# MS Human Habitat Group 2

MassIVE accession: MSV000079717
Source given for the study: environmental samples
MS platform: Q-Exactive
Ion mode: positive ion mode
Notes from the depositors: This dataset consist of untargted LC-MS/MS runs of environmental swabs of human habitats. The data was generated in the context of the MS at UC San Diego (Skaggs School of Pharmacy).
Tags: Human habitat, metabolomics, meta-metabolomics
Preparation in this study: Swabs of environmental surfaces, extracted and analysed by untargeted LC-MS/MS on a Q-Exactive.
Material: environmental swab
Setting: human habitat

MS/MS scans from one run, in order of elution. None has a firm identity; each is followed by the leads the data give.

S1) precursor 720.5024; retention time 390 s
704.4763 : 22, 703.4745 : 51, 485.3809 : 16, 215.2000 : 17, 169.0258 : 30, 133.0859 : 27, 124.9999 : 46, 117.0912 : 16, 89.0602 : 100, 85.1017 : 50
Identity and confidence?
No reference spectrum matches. Candidate ion formulas, none certain: C39H71NNaO9+ (91% of fragment height). Small ions: 117.0912 C6H13O2+, 89.0602 C4H9O2+, 85.1017 C6H13+. Possible markers: 89.0602 (polyethylene glycol unit).

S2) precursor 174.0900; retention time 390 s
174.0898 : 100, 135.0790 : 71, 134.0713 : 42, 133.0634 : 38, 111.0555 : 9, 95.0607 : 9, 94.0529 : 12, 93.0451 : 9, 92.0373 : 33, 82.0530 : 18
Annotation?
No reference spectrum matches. No confident formula. Small ions: 134.0713 C7H8N3+.

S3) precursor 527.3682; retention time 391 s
527.3741 : 10 C26H56O8P+ (precursor), 401.2289 : 21 C17H38O8P+, 275.0884 : 14 C8H20O8P+, 177.1122 : 13 C8H17O4+, 169.0258 : 25 C4H10O5P+, 133.0859 : 26, 124.9999 : 48 C2H6O4P+, 98.9845 : 9 H4O4P+, 89.0602 : 100 C4H9O2+, 85.1017 : 30 C6H13+
What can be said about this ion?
[M+H]+ of C26H55O8P; a weak lead is bis[2-(2-nonoxyethoxy)ethyl] hydrogen phosphate, CCCCCCCCCOCCOCCOP(=O)(O)OCCOCCOCCCCCCCCC or something close to it. Class: Organic phosphoric acids and derivatives.
Chance of each structure for C26H55O8P [M+H]+: bis[2-(2-nonoxyethoxy)ethyl] hydrogen phosphate, CCCCCCCCCOCCOCCOP(=O)(O)OCCOCCOCCCCCCCCC: 35%; CCCCCCCCCCCCCCCCCCOCCOCCOCCOCCOP(=O)(O)O: 11%; other: 54%

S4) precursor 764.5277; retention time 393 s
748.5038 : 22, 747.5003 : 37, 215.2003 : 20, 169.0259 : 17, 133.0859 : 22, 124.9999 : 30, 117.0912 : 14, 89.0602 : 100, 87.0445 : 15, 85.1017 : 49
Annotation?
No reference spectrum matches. No confident formula. Mass differences fit NH3 to 747.5003. Small ions: 117.0912 C6H13O2+, 89.0602 C4H9O2+, 87.0445 C4H7O2+, 85.1017 C6H13+. Possible markers: 89.0602 (polyethylene glycol unit).

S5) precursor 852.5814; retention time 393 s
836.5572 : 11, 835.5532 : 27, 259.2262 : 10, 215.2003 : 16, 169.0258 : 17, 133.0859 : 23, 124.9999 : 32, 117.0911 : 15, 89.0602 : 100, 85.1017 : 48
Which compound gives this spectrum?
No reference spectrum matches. No confident formula. Small ions: 117.0911 C6H13O2+, 89.0602 C4H9O2+, 85.1017 C6H13+. Possible markers: 89.0602 (polyethylene glycol unit).

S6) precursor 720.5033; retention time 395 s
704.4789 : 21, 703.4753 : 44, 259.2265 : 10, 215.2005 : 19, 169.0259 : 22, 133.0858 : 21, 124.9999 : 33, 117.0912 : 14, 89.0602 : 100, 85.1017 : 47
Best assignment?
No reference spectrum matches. Candidate ion formulas, none certain: C39H71NNaO9+ (91% of fragment height). If right, neutral C39H71NO9, [M+Na]+. If C39H71NNaO9+: fragment formulas: 703.4753 C39H68NaO9+, 259.2265 C15H31O3+, 215.2005 C13H27O2+, 117.0912 C6H13O2+, 85.1017 C6H13+.

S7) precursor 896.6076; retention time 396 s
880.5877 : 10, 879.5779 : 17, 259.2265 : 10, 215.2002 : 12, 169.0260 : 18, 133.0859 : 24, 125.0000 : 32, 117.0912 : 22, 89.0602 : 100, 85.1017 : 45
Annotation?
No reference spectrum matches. No confident formula. Small ions: 117.0912 C6H13O2+, 89.0602 C4H9O2+, 85.1017 C6H13+. Possible markers: 89.0602 (polyethylene glycol unit).

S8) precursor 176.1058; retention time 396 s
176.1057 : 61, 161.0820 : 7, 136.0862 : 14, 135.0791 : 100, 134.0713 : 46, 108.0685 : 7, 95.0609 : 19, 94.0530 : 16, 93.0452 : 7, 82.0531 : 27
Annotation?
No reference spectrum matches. No confident formula. Small ions: 134.0713 C7H8N3+.

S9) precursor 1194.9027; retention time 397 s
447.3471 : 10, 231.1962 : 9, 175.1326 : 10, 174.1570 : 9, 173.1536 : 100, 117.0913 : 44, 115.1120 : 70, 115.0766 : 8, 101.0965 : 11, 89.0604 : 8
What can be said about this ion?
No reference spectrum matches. No confident formula. Small ions: 117.0913 C6H13O2+, 115.1120 C7H15O+, 101.0965 C6H13O+, 89.0604 C4H9O2+.

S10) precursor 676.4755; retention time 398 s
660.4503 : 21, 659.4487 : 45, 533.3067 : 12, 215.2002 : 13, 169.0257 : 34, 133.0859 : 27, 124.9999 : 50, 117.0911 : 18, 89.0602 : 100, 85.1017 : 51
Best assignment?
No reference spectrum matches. Candidate ion formulas, none certain: C37H67NNaO8+ (79% of fragment height). Mass differences fit NH3 to 659.4487. Small ions: 117.0911 C6H13O2+, 89.0602 C4H9O2+, 85.1017 C6H13+. Possible markers: 89.0602 (polyethylene glycol unit).

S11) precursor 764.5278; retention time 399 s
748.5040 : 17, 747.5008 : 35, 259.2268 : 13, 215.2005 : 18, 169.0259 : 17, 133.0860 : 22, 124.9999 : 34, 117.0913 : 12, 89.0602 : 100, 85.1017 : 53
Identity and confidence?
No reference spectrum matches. No confident formula. Mass differences fit NH3 to 747.5008. Small ions: 117.0913 C6H13O2+, 89.0602 C4H9O2+, 85.1017 C6H13+. Possible markers: 89.0602 (polyethylene glycol unit).

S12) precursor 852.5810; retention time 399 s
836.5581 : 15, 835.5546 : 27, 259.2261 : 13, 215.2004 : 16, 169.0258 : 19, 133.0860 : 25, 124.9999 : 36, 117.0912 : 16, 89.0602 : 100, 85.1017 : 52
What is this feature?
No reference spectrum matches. No confident formula. Mass differences fit NH3 to 835.5546. Small ions: 117.0912 C6H13O2+, 89.0602 C4H9O2+, 85.1017 C6H13+. Possible markers: 89.0602 (polyethylene glycol unit).

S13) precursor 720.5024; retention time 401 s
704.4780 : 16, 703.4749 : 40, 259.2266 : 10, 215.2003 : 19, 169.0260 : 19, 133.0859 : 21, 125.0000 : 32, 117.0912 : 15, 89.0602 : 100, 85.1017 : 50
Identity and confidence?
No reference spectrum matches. Candidate ion formulas, none certain: C39H71NNaO9+ (92% of fragment height). Mass differences fit NH3 to 703.4749. Small ions: 117.0912 C6H13O2+, 89.0602 C4H9O2+, 85.1017 C6H13+. Possible markers: 89.0602 (polyethylene glycol unit).

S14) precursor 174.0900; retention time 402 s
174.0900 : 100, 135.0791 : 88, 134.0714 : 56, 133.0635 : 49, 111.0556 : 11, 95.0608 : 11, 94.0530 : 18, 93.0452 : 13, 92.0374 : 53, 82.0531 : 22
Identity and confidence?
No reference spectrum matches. No confident formula. Small ions: 134.0714 C7H8N3+.

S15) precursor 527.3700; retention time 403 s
527.3682 : 15 C26H56O8P+ (precursor), 401.2295 : 27 C17H38O8P+, 275.0885 : 16 C8H20O8P+, 177.1124 : 11 C8H17O4+, 169.0261 : 24 C4H10O5P+, 133.0859 : 26, 124.9999 : 47 C2H6O4P+, 98.9845 : 10 H4O4P+, 89.0602 : 100 C4H9O2+, 85.1017 : 25 C6H13+
Identity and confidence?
[M+H]+ of C26H55O8P; a weak lead is bis[2-(2-nonoxyethoxy)ethyl] hydrogen phosphate, CCCCCCCCCOCCOCCOP(=O)(O)OCCOCCOCCCCCCCCC or something close to it.
Chance of each structure for C26H55O8P [M+H]+: bis[2-(2-nonoxyethoxy)ethyl] hydrogen phosphate, CCCCCCCCCOCCOCCOP(=O)(O)OCCOCCOCCCCCCCCC: 35%; CCCCCCCCCCCCCCCCCCOCCOCCOCCOCCOP(=O)(O)O: 11%; other: 54%

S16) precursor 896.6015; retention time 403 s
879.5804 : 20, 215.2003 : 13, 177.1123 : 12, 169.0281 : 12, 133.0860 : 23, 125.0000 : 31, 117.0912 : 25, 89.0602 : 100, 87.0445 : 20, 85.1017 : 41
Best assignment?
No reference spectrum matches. No confident formula. Small ions: 117.0912 C6H13O2+, 89.0602 C4H9O2+, 87.0445 C4H7O2+, 85.1017 C6H13+. Possible markers: 89.0602 (polyethylene glycol unit).

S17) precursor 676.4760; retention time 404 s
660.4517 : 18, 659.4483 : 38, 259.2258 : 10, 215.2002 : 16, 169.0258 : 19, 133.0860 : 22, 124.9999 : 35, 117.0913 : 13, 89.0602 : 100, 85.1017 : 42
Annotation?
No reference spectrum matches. No confident formula. Mass differences fit NH3 to 659.4483. Small ions: 117.0913 C6H13O2+, 89.0602 C4H9O2+, 85.1017 C6H13+. Possible markers: 89.0602 (polyethylene glycol unit).

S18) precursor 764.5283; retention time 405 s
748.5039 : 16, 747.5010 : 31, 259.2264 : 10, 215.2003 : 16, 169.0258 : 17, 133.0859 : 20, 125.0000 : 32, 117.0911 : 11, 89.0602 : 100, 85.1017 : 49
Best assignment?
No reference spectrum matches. No confident formula. Mass differences fit NH3 to 747.5010. Small ions: 117.0911 C6H13O2+, 89.0602 C4H9O2+, 85.1017 C6H13+. Possible markers: 89.0602 (polyethylene glycol unit).

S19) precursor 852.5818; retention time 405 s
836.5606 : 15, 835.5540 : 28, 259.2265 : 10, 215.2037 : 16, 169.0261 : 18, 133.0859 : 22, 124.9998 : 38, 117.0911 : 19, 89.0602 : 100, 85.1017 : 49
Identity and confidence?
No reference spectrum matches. No confident formula. Mass differences fit NH3 to 835.5540. Small ions: 89.0602 C4H9O2+, 85.1017 C6H13+. Possible markers: 89.0602 (polyethylene glycol unit).

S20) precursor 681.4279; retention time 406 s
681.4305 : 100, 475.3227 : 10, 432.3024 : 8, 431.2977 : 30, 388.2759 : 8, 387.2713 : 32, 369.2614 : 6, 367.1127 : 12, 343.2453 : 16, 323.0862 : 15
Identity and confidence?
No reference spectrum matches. No confident formula.

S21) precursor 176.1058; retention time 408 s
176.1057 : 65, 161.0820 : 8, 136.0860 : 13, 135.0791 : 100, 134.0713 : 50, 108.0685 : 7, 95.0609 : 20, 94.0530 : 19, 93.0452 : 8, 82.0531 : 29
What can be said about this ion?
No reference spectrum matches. No confident formula. Small ions: 134.0713 C7H8N3+.

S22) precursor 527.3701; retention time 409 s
527.3724 : 19 C26H56O8P+ (precursor), 401.2294 : 30 C17H38O8P+, 275.0881 : 13 C8H20O8P+, 177.1118 : 14 C8H17O4+, 169.0258 : 25 C4H10O5P+, 133.0860 : 31, 124.9999 : 54 C2H6O4P+, 98.9845 : 14 H4O4P+, 89.0602 : 100 C4H9O2+, 85.1017 : 28 C6H13+
Identity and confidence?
[M+H]+ of C26H55O8P; a weak lead is bis[2-(2-nonoxyethoxy)ethyl] hydrogen phosphate, CCCCCCCCCOCCOCCOP(=O)(O)OCCOCCOCCCCCCCCC or something close to it. Class: Organic phosphoric acids and derivatives.
Chance of each structure for C26H55O8P [M+H]+: bis[2-(2-nonoxyethoxy)ethyl] hydrogen phosphate, CCCCCCCCCOCCOCCOP(=O)(O)OCCOCCOCCCCCCCCC: 35%; CCCCCCCCCCCCCCCCCCOCCOCCOCCOCCOP(=O)(O)O: 11%; other: 54%

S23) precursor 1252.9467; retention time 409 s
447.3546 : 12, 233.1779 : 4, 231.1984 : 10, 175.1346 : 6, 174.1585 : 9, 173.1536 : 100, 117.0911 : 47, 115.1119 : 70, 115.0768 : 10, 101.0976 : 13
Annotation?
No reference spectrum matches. No confident formula. Small ions: 117.0911 C6H13O2+, 115.1119 C7H15O+.

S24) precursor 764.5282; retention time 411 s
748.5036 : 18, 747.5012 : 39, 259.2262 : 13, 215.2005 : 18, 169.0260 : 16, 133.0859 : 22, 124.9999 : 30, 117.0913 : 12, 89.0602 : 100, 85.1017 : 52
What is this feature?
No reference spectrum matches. No confident formula. Mass differences fit NH3 to 747.5012. Small ions: 117.0913 C6H13O2+, 89.0602 C4H9O2+, 85.1017 C6H13+. Possible markers: 89.0602 (polyethylene glycol unit).

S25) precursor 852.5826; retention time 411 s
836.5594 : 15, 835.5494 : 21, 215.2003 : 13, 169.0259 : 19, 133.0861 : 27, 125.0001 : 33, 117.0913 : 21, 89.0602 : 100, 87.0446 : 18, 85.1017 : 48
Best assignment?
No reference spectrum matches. No confident formula. Small ions: 117.0913 C6H13O2+, 89.0602 C4H9O2+, 87.0446 C4H7O2+, 85.1017 C6H13+. Possible markers: 89.0602 (polyethylene glycol unit).

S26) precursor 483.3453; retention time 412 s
483.3419 : 27 C24H52O7P+ (precursor), 357.2038 : 47 C15H34O7P+, 231.0624 : 44 C6H16O7P+, 187.0379 : 9 C4H12O6P+, 169.0261 : 18 C4H10O5P+, 133.0860 : 60, 124.9999 : 35 C2H6O4P+, 98.9847 : 19 H4O4P+, 89.0602 : 100, 85.1018 : 40 C6H13+
What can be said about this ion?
Tentative composition C24H52O7P+.
Chance of each structure for C24H51O7P [M+H]+: 2-[2-(2-octadecoxyethoxy)ethoxy]ethyl dihydrogen phosphate, CCCCCCCCCCCCCCCCCCOCCOCCOCCOP(=O)(O)O: 20%; CCCCCCCCCCCCCCCCCCOCC(COCCOP(=O)(O)O)OC: 4%; other: 76%

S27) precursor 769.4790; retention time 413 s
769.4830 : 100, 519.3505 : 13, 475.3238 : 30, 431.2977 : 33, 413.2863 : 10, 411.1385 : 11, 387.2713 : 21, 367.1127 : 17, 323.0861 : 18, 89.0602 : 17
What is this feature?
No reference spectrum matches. No confident formula. Small ions: 89.0602 C4H9O2+. Possible markers: 89.0602 (polyethylene glycol unit).

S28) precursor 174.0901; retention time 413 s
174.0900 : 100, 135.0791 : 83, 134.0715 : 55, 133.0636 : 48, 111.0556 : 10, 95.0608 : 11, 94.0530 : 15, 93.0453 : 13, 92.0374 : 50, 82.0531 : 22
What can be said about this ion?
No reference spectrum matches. No confident formula. Small ions: 134.0715 C7H8N3+.

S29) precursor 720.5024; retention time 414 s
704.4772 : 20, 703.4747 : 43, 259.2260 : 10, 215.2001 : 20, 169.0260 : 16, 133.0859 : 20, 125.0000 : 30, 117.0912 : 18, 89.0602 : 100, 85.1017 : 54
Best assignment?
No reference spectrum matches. Candidate ion formulas, none certain: C39H71NNaO9+ (94% of fragment height). Mass differences fit NH3 to 703.4747. Small ions: 117.0912 C6H13O2+, 89.0602 C4H9O2+, 85.1017 C6H13+. Possible markers: 89.0602 (polyethylene glycol unit).

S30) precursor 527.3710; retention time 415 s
527.3738 : 22 C26H56O8P+ (precursor), 401.2305 : 29 C17H38O8P+, 275.0885 : 20 C8H20O8P+, 231.0667 : 10, 177.1146 : 13, 169.0258 : 26 C4H10O5P+, 133.0861 : 31, 125.0000 : 58 C2H6O4P+, 89.0602 : 100 C4H9O2+, 85.1017 : 31 C6H13+
Annotation?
[M+H]+ of C26H55O8P; a weak lead is bis[2-(2-nonoxyethoxy)ethyl] hydrogen phosphate, CCCCCCCCCOCCOCCOP(=O)(O)OCCOCCOCCCCCCCCC or something close to it. Class: Organic phosphoric acids and derivatives.
Chance of each structure for C26H55O8P [M+H]+: bis[2-(2-nonoxyethoxy)ethyl] hydrogen phosphate, CCCCCCCCCOCCOCCOP(=O)(O)OCCOCCOCCCCCCCCC: 35%; CCCCCCCCCCCCCCCCCCOCCOCCOCCOCCOP(=O)(O)O: 11%; other: 54%
